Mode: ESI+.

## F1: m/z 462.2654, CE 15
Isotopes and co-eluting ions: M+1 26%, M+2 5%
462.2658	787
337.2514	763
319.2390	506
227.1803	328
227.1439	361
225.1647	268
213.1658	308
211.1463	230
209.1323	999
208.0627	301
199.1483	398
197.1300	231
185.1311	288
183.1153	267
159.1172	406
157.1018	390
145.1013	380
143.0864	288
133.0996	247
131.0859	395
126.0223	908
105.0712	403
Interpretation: Small ions: 159.1172 C12H15+, 157.1018 C12H13+, 145.1013 C11H13+, 143.0864 C11H11+, 131.0859 C10H11+. Retention time: 5.6 min.

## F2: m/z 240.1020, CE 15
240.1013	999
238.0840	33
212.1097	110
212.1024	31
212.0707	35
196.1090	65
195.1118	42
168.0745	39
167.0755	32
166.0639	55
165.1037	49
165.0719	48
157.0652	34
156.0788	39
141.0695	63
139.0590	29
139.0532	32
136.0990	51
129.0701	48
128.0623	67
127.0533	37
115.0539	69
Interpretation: Tentative composition C15H14NO2+. This scan alone may not settle the call. The spectrum may be mixed. Retention time: 6.0 min.

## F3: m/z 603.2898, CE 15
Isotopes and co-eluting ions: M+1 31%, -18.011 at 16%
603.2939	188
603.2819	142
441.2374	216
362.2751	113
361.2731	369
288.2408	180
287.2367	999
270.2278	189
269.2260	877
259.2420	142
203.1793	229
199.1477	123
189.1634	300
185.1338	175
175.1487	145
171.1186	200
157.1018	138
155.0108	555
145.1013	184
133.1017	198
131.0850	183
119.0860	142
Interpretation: Tentative composition C29H48O11P+. Confidence 0.73. Retention time: 5.6 min.
Assigned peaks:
- 603.2939 C29H48O11P+ (precursor)
- 287.2367 C20H31O+
- 259.2420 C19H31+
- 203.1793 C15H23+
- 185.1338 C14H17+
- 175.1487 C13H19+
- 157.1018 C12H13+
- 155.0108 C3H8O5P+
- 145.1013 C11H13+
- 133.1017 C10H13+
- 119.0860 C9H11+

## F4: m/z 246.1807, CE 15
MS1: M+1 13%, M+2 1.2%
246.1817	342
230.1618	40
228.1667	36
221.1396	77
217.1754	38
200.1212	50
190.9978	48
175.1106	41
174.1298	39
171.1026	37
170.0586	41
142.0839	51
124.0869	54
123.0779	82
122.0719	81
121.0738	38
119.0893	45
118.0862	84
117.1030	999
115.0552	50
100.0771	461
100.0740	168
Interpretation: Tentative composition C11H24N3O3+. The call may need more than this one scan. Confidence 0.61. Retention time: 6.6 min.
Assigned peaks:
- 246.1817 C11H24N3O3+ (precursor)
- 124.0869 C6H10N3+
- 122.0719 C6H8N3+
- 118.0862 C5H12NO2+
- 117.1030 C5H13N2O+
- 115.0552 C9H7+
Chance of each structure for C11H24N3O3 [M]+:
- C[N+](C)(C)CC(=O)NCCCCC(N)C(=O)O, p=15%
- C[N+](C)(C)CC(=O)NC(CCCCN)C(=O)O (in silico), p=4%
- other, p=81%

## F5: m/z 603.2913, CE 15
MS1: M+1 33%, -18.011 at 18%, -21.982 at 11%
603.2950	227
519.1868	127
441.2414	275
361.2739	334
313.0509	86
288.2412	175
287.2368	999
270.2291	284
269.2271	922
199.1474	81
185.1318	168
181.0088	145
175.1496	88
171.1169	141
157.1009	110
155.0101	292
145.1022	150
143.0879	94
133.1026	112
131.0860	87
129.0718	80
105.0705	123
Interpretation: Tentative composition C29H48O11P+. Confidence 0.73. Retention time: 6.3 min.
Assigned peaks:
- 603.2950 C29H48O11P+ (precursor)
- 441.2414 C23H38O6P+
- 361.2739 C23H37O3+
- 287.2368 C20H31O+
- 269.2271 C20H29+
- 175.1496 C13H19+
- 171.1169 C13H15+
- 157.1009 C12H13+
- 155.0101 C3H8O5P+
- 145.1022 C11H13+
- 133.1026 C10H13+
- 131.0860 C10H11+
- 105.0705 C8H9+

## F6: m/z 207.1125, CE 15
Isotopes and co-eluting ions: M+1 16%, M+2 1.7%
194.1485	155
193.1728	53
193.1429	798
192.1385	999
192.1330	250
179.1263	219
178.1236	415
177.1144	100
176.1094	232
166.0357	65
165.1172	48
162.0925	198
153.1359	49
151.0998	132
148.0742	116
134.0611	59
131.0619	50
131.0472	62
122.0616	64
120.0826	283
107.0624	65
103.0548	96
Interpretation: Neutral losses: CH3NO to 162.0925. Small ions: 103.0548 C8H7+. Retention time: 6.1 min.

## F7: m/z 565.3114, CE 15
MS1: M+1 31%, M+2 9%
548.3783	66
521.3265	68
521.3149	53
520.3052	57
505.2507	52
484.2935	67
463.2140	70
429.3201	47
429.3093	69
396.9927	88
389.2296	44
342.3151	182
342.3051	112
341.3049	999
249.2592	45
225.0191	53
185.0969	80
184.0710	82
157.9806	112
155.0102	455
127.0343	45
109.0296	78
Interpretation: A weak lead: LPI 18:0, C27H53O12P, [M+H-2H2O]+. Another ion of the same compound would help confirm this. Confidence 0.64. Retention time: 5.9 min.
Assigned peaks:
- 521.3265 C26H50O8P+
- 389.2296 C16H38O8P+
- 341.3049 C21H41O3+
- 249.2592 C18H33+
- 185.0969 C13H13O+
- 155.0102 C3H8O5P+
- 109.0296 C6H5O2+

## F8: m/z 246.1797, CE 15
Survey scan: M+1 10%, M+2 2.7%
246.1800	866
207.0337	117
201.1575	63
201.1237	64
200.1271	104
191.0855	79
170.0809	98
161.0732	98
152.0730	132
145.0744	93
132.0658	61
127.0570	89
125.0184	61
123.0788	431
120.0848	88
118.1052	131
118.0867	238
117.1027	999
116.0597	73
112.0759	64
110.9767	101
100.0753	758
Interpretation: Small ions: 132.0658 C5H10NO3+. Retention time: 5.8 min.

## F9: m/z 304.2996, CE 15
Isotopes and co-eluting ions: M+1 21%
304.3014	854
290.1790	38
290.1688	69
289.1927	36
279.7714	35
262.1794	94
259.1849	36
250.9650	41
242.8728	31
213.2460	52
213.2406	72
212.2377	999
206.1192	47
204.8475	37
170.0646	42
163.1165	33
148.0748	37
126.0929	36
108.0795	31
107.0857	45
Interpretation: [M]+ of C21H38N; a weak lead is Benzododecinium, CCCCCCCCCCCC[N+](C)(C)Cc1ccccc1 or something close to it. Class: Benzene and substituted derivatives. Confidence 0.56. Retention time: 6.2 min.
Assigned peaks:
- 304.3014 C21H38N+ (precursor)
- 212.2377 C14H30N+
- 107.0857 C8H11+
Chance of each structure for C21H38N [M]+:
- Benzododecinium, CCCCCCCCCCCC[N+](C)(C)Cc1ccccc1, p=56%
- other, p=44%

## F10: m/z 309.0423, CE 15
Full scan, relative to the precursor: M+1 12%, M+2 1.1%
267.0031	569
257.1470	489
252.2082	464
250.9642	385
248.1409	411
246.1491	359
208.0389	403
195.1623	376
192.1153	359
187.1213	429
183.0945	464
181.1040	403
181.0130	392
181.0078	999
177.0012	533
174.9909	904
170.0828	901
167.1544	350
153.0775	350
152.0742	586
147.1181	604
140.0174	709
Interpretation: Neutral losses: C5H8O4 to 177.0012. Retention time: 6.3 min.

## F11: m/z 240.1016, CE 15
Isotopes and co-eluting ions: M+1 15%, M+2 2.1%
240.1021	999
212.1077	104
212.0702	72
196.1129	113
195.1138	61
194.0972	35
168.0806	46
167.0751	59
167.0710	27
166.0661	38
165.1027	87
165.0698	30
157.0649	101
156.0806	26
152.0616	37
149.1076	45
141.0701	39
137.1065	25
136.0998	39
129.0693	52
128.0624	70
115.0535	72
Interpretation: Tentative composition C15H14NO2+. Retention time: 5.4 min.

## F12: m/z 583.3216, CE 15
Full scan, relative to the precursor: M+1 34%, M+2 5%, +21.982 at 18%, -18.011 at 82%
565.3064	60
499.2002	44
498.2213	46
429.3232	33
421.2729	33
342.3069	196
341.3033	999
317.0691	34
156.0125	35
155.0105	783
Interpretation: Ion formula C27H52O11P+; adduct and structure open. Retention time: 5.5 min.

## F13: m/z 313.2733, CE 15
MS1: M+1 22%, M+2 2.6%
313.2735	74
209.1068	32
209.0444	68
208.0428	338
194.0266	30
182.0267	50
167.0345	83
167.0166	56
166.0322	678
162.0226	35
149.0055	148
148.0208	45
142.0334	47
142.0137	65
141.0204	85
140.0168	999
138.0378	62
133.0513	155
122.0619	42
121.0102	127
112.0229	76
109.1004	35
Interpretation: Tentative composition C19H37O3+. Possibly formed in the source. Much of the strong signal is not assigned to this ion. Retention time: 6.0 min.

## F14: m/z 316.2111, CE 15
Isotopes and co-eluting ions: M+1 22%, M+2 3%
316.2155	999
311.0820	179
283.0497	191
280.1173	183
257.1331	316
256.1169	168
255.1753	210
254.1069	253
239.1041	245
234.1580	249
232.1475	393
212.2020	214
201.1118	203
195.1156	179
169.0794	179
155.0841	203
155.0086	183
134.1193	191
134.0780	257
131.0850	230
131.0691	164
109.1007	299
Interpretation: Tentative composition C16H30NO5+. Much of the strong signal is not assigned to this ion. Retention time: 5.8 min.

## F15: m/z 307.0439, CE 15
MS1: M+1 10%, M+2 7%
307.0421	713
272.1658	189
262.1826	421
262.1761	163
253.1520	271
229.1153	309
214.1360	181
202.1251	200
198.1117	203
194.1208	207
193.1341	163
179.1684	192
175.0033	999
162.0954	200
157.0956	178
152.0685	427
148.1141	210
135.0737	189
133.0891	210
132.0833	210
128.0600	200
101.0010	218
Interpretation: Neutral losses: C5H8O4 to 175.0033. Retention time: 6.5 min.

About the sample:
MS platform: Waters SYNAPT G2-S
